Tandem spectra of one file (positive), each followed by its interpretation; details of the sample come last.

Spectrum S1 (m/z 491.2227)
{81.0702, 99} C6H9+,
{93.0701, 94} C7H9+,
{105.0336, 152} C7H5O+,
{109.1012, 107} C8H13+,
{125.0964, 98} C8H13O+,
{149.0601, 286} C9H9O2+,
{163.0755, 115} C10H11O2+,
{271.1149, 169} C11H20NaO6+,
{369.1912, 98},
{491.2260, 1000} precursor
Ion C24H36NaO9+, likely [M+Na]+ of C24H36O9; structure open. Class: Benzene and substituted derivatives. This scan alone may not settle the call. It comes off at 228 s.

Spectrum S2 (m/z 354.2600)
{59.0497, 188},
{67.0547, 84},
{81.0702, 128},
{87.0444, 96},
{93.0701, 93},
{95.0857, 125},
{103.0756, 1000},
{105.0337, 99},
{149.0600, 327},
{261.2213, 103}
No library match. No formula scored well. Small ions: 95.0857 C7H11+, 93.0701 C7H9+, 87.0444 C4H7O2+, 81.0702 C6H9+, 67.0547 C5H7+, 59.0497 C3H7O+. It comes off at 228 s.

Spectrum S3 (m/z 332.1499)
{105.0335, 125} C7H5O+,
{149.0597, 1000} C9H9O2+,
{150.0629, 101}
[M+NH4]+ of C18H18O5; best candidate, uncertain: Diethylene glycol dibenzoate, O=C(OCCOCCOC(=O)c1ccccc1)c1ccccc1. It comes off at 229 s.
Candidates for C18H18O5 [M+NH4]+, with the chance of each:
- Diethylene glycol dibenzoate, O=C(OCCOCCOC(=O)c1ccccc1)c1ccccc1: 0.70
- not listed: 0.30

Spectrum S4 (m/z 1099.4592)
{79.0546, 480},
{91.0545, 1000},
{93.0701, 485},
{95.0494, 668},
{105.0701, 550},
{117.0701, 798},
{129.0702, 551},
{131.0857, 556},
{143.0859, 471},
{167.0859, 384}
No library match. No formula scored well. Small ions: 143.0859 C11H11+, 131.0857 C10H11+, 129.0702 C10H9+, 117.0701 C9H9+, 105.0701 C8H9+, 93.0701 C7H9+, 91.0545 C7H7+, 79.0546 C6H7+. Often a marker: 91.0545 (benzyl or tropylium); isomers are possible. It comes off at 229 s.

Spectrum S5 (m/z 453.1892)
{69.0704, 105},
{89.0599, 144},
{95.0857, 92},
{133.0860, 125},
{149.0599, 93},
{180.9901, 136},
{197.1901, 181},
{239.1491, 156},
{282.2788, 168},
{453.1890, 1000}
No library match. No formula scored well. Small ions: 95.0857 C7H11+, 89.0599 C4H9O2+, 69.0704 C5H9+. Often a marker: 89.0599 (polyethylene glycol unit); isomers are possible. It comes off at 229 s.

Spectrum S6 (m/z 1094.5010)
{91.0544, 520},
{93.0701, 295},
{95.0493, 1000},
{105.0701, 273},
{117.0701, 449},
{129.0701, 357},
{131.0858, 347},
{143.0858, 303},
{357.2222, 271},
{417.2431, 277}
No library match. No formula scored well. Small ions: 143.0858 C11H11+, 131.0858 C10H11+, 129.0701 C10H9+, 117.0701 C9H9+, 105.0701 C8H9+, 93.0701 C7H9+, 91.0544 C7H7+. Often a marker: 91.0544 (benzyl or tropylium); isomers are possible. It comes off at 229 s.

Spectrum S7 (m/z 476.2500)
{59.0609, 186},
{91.0545, 268} C7H7+,
{95.0857, 195} C7H11+,
{109.1015, 172} C8H13+,
{117.0701, 403} C9H9+,
{119.0858, 194} C9H11+,
{149.0602, 268} C9H9O2+,
{163.0757, 1000} C10H11O2+,
{223.0973, 250} C12H15O4+,
{283.1177, 359} C14H19O6+
Ion formula probably C22H38NO10+. It comes off at 230 s.

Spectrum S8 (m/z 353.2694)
{67.0547, 494} C5H7+,
{81.0702, 791} C6H9+,
{93.0701, 551} C7H9+,
{95.0857, 742} C7H11+,
{107.0857, 454} C8H11+,
{121.1013, 470} C9H13+,
{135.1170, 424} C10H15+,
{149.1328, 383} C11H17+,
{243.2110, 456} C18H27+,
{261.2214, 1000} C18H29O+ (C3H8O3 lost)
Tentatively the lipid MG 18:3 (C21H36O4, [M+H]+). It comes off at 233 s.

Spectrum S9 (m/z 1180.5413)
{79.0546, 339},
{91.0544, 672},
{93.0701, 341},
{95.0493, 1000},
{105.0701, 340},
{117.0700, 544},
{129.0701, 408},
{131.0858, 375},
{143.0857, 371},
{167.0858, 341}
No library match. No formula scored well. Small ions: 143.0857 C11H11+, 131.0858 C10H11+, 129.0701 C10H9+, 117.0700 C9H9+, 105.0701 C8H9+, 93.0701 C7H9+, 91.0544 C7H7+, 79.0546 C6H7+. Often a marker: 91.0544 (benzyl or tropylium); isomers are possible. It comes off at 234 s.

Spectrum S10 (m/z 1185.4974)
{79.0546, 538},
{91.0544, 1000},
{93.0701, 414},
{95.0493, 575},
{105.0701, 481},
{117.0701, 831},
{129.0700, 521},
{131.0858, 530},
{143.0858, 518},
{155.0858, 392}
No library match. No formula scored well. Small ions: 155.0858 C12H11+, 143.0858 C11H11+, 131.0858 C10H11+, 129.0700 C10H9+, 117.0701 C9H9+, 105.0701 C8H9+, 93.0701 C7H9+, 91.0544 C7H7+, 79.0546 C6H7+. Often a marker: 91.0544 (benzyl or tropylium); isomers are possible. It comes off at 234 s.

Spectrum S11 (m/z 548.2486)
{59.0498, 66} C3H7O+,
{81.0703, 64} C6H9+,
{89.0599, 116} C4H9O2+,
{105.0337, 162} C7H5O+,
{133.0861, 69} C6H13O3+,
{149.0601, 1000} C9H9O2+,
{150.0633, 113},
{163.0758, 222} C10H11O2+,
{193.0864, 126} C11H13O3+,
{492.4060, 92}
Ion formula probably C28H38NO10+. It comes off at 236 s.
Candidates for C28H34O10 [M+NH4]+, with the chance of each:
- bis[2-(2-benzoyloxyethoxy)ethyl] hexanedioate, O=C(CCCCC(=O)OCCOCCOC(=O)c1ccccc1)OCCOCCOC(=O)c1ccccc1: 0.30
- not listed: 0.70

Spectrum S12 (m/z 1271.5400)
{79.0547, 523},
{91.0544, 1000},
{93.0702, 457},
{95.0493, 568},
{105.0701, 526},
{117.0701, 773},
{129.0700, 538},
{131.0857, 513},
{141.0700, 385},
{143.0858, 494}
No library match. No formula scored well. Small ions: 143.0858 C11H11+, 141.0700 C11H9+, 131.0857 C10H11+, 129.0700 C10H9+, 117.0701 C9H9+, 105.0701 C8H9+, 93.0702 C7H9+, 91.0544 C7H7+, 79.0547 C6H7+. Often a marker: 91.0544 (benzyl or tropylium); isomers are possible. It comes off at 236 s.

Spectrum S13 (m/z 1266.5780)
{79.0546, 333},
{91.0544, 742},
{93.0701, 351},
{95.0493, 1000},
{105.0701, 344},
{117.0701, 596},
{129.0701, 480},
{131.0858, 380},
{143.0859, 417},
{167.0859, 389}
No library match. No formula scored well. Small ions: 143.0859 C11H11+, 131.0858 C10H11+, 129.0701 C10H9+, 117.0701 C9H9+, 105.0701 C8H9+, 93.0701 C7H9+, 91.0544 C7H7+, 79.0546 C6H7+. Often a marker: 91.0544 (benzyl or tropylium); isomers are possible. It comes off at 237 s.

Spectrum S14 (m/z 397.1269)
{89.0601, 49} C4H9O2+,
{105.0337, 481} C7H5O+,
{149.0602, 62} C9H9O2+,
{163.0758, 532} C10H11O2+,
{164.0793, 51},
{209.1177, 172} C12H17O3+,
{231.0633, 1000} C11H12NaO4+,
{232.0666, 118},
{245.0787, 164} C12H14NaO4+,
{277.1048, 268} C13H18NaO5+
Ion formula probably C20H22NaO7+. This scan alone may not settle the call. It comes off at 237 s.

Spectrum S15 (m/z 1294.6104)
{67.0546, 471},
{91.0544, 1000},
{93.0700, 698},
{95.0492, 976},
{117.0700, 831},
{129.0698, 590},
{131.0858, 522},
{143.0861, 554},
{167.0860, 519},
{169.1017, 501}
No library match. No formula scored well. Small ions: 169.1017 C13H13+, 143.0861 C11H11+, 131.0858 C10H11+, 129.0698 C10H9+, 117.0700 C9H9+, 93.0700 C7H9+, 91.0544 C7H7+, 67.0546 C5H7+. Often a marker: 91.0544 (benzyl or tropylium); isomers are possible. It comes off at 238 s.

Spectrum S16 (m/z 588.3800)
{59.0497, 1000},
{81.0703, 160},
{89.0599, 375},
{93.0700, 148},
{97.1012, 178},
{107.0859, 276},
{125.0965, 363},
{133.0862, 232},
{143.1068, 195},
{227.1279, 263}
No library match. No formula scored well. Small ions: 107.0859 C8H11+, 97.1012 C7H13+, 93.0700 C7H9+, 89.0599 C4H9O2+, 81.0703 C6H9+, 59.0497 C3H7O+. Often a marker: 89.0599 (polyethylene glycol unit); isomers are possible. It comes off at 238 s.

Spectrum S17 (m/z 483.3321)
{95.0857, 241} C7H11+,
{97.1014, 269} C7H13+,
{123.0807, 515} C8H11O+,
{125.0963, 344} C8H13O+,
{180.9899, 659},
{401.3059, 242} C26H41O3+ (CH6O4 lost),
{429.3006, 648} C27H41O4+ (3 H2O lost),
{447.3107, 1000} C27H43O5+ (2 H2O lost),
{448.3131, 332},
{465.3218, 727} C27H45O6+ (H2O lost)
Ion formula C27H47O7+; adduct and structure open. This scan alone may not settle the call. It comes off at 238 s.

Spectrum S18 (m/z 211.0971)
{105.0337, 573} C7H5O+,
{106.0370, 49},
{149.0600, 1000} C9H9O2+ (C2H6O2 lost),
{150.0634, 115}
Tentatively 2-(2-Hydroxyethoxy)ethyl benzoate, O=C(OCCOCCO)c1ccccc1 or a related isomer (C11H14O4, [M+H]+). It comes off at 238 s.
Candidates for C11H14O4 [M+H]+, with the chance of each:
- 2-(2-Hydroxyethoxy)ethyl benzoate, O=C(OCCOCCO)c1ccccc1: 0.44
- not listed: 0.56

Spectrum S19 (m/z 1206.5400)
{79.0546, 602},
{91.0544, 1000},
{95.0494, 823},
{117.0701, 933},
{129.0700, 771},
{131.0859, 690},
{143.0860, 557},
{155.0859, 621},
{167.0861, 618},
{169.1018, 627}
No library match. No formula scored well. Small ions: 169.1018 C13H13+, 155.0859 C12H11+, 143.0860 C11H11+, 131.0859 C10H11+, 129.0700 C10H9+, 117.0701 C9H9+, 91.0544 C7H7+, 79.0546 C6H7+. Often a marker: 91.0544 (benzyl or tropylium); isomers are possible. It comes off at 239 s.

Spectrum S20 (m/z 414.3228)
{71.0860, 154} C5H11+,
{81.0703, 177} C6H9+,
{93.0701, 166} C7H9+,
{95.0858, 152} C7H11+,
{119.0858, 253} C9H11+,
{151.1121, 156} C10H15O+,
{179.1435, 323} C12H19O+,
{277.2162, 475},
{351.2538, 1000} C21H35O4+ (C2H9NO lost),
{352.2569, 225}
Ion C23H44NO5+, likely [M+NH4]+ of C23H40O5; structure open. It comes off at 239 s.

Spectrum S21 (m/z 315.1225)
{105.0337, 166} C7H5O+ benzoyl,
{149.0600, 1000} C9H9O2+ (piece *CCOC(=O)c1ccccc1),
{150.0633, 103}
Likely Diethylene glycol dibenzoate, O=C(OCCOCCOC(=O)c1ccccc1)c1ccccc1 (C18H18O5, [M+H]+). It comes off at 240 s.
Candidates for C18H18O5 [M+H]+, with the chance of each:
- Diethylene glycol dibenzoate, O=C(OCCOCCOC(=O)c1ccccc1)c1ccccc1: 0.84
- not listed: 0.16

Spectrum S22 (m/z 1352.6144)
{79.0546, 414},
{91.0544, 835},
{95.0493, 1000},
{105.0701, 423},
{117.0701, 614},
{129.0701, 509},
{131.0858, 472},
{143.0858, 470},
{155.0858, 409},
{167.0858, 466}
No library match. No formula scored well. Small ions: 155.0858 C12H11+, 143.0858 C11H11+, 131.0858 C10H11+, 129.0701 C10H9+, 117.0701 C9H9+, 105.0701 C8H9+, 91.0544 C7H7+, 79.0546 C6H7+. Often a marker: 91.0544 (benzyl or tropylium); isomers are possible. It comes off at 240 s.

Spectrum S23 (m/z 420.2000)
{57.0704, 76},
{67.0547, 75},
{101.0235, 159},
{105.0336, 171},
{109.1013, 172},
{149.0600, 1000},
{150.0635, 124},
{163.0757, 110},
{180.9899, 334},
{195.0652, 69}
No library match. No formula scored well. Small ions: 109.1013 C8H13+, 101.0235 C4H5O3+, 67.0547 C5H7+, 57.0704 C4H9+. It comes off at 241 s.

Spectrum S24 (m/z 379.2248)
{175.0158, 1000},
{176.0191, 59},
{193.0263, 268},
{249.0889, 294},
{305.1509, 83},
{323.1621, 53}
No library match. Formula candidates: C18H36O6P+ (score 0.54, explains 76%). Top candidate: [M+H]+ of C18H35O6P. If C18H36O6P+: peaks explained: 323.1621 C14H28O6P+, 305.1509 C14H26O5P+, 249.0889 C10H18O5P+, 193.0263 C6H10O5P+, 175.0158 C6H8O4P+. It comes off at 242 s.

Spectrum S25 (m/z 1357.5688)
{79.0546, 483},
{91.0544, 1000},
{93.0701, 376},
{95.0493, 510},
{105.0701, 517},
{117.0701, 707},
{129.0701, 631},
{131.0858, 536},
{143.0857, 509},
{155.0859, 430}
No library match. No formula scored well. Small ions: 155.0859 C12H11+, 143.0857 C11H11+, 131.0858 C10H11+, 129.0701 C10H9+, 117.0701 C9H9+, 105.0701 C8H9+, 93.0701 C7H9+, 91.0544 C7H7+, 79.0546 C6H7+. Often a marker: 91.0544 (benzyl or tropylium); isomers are possible. It comes off at 242 s.

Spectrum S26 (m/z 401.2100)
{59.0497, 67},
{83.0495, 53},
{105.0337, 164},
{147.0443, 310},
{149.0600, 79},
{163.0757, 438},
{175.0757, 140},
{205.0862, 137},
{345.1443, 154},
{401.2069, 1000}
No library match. No formula scored well. Small ions: 59.0497 C3H7O+. It comes off at 242 s.

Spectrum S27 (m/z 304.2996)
{58.0657, 169} C3H8N+,
{91.0544, 524} C7H7+,
{92.0577, 36},
{212.2376, 257} C14H30N+ (C7H8 lost),
{213.2410, 39},
{304.2997, 1000} precursor
Tentatively Benzododecinium, CCCCCCCCCCCC[N+](C)(C)Cc1ccccc1 or a related isomer (C21H38N, [M]+). It comes off at 242 s.
Candidates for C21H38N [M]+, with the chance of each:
- Benzododecinium, CCCCCCCCCCCC[N+](C)(C)Cc1ccccc1: 0.55
- not listed: 0.45

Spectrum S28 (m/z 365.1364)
{89.0600, 118},
{97.1015, 43} C7H13+,
{105.0337, 172} C7H5O+,
{109.1013, 35} C8H13+,
{133.0862, 83},
{149.0602, 52} C9H9O2+,
{151.0968, 70} C6H15O4+,
{163.0756, 399} C10H11O2+,
{164.0795, 51},
{365.1367, 1000} precursor
[M+Na]+ of C20H22O5; probably Di(propylene glycol) dibenzoate, CC(COCC(C)OC(=O)c1ccccc1)OC(=O)c1ccccc1 or a near isomer. Another ion of the same compound would help confirm this. It comes off at 243 s.

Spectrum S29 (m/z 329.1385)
{105.0337, 109} C7H5O+,
{119.0493, 362} C8H7O+,
{149.0600, 761} C9H9O2+,
{150.0633, 76},
{163.0756, 1000} C10H11O2+,
{164.0789, 112}
[M+H]+ of C19H20O5; best candidate, uncertain: 2-(2-benzoyloxyethoxy)ethyl 4-methylbenzoate, Cc1ccc(C(=O)OCCOCCOC(=O)c2ccccc2)cc1. It comes off at 243 s.
Candidates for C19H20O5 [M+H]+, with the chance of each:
- 2-(2-benzoyloxyethoxy)ethyl 4-methylbenzoate, Cc1ccc(C(=O)OCCOCCOC(=O)c2ccccc2)cc1: 0.62
- not listed: 0.38

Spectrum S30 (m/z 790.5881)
{57.0341, 80} C3H5O+,
{59.0497, 1000} C3H7O+,
{115.0756, 58} C6H11O2+,
{117.0912, 389} C6H13O2+,
{175.1332, 131} C9H19O3+,
{233.1750, 42} C12H25O4+
Likely CC(O)COC(C)COC(C)COC(C)COC(C)COC(C)COC(C)COC(C)COC(C)COC(C)COC(C)COC(C)COC(C)CO (C39H80O14, [M+NH4]+). Class: Organooxygen compounds. It comes off at 244 s.
Candidates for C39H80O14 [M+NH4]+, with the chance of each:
- CC(O)COC(C)COC(C)COC(C)COC(C)COC(C)COC(C)COC(C)COC(C)COC(C)COC(C)COC(C)COC(C)CO: 0.77
- not listed: 0.23

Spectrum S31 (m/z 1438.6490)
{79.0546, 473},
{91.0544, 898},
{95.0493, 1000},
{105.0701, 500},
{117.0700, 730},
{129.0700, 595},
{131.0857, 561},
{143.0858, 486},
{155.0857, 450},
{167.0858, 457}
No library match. No formula scored well. Small ions: 155.0857 C12H11+, 143.0858 C11H11+, 131.0857 C10H11+, 129.0700 C10H9+, 117.0700 C9H9+, 105.0701 C8H9+, 91.0544 C7H7+, 79.0546 C6H7+. Often a marker: 91.0544 (benzyl or tropylium); isomers are possible. It comes off at 244 s.

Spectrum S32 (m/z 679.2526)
{71.0859, 49} C5H11+,
{73.0288, 49} C3H5O2+,
{87.0443, 96} C4H7O2+,
{89.0599, 237},
{133.0862, 115},
{351.1209, 1000} C19H20NaO5+,
{352.1244, 171}
Ion formula probably C38H40NaO10+. It comes off at 244 s.

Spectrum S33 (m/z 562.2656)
{57.0705, 104} C4H9+,
{87.0443, 49} C4H7O2+,
{89.0599, 279} C4H9O2+,
{105.0336, 84} C7H5O+,
{133.0861, 91} C6H13O3+,
{149.0600, 1000} C9H9O2+,
{150.0631, 85},
{193.0862, 278} C11H13O3+,
{307.1167, 70} C16H19O6+,
{492.4061, 90}
Ion formula probably C29H40NO10+. It comes off at 245 s.

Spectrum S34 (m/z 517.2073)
{105.0337, 158} C7H5O+,
{113.0598, 44} C6H9O2+,
{149.0600, 1000} C9H9O2+,
{150.0633, 87},
{193.0862, 118} C11H13O3+
Ion formula probably C27H33O10+. It comes off at 245 s.

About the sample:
Source: Homo sapiens
Acquired on: Q Exactive
Sample: method: C18 reverse phase, positive ESI, Q Exactive; extract: ethanol-water (9:1); material: feces; time: day 3
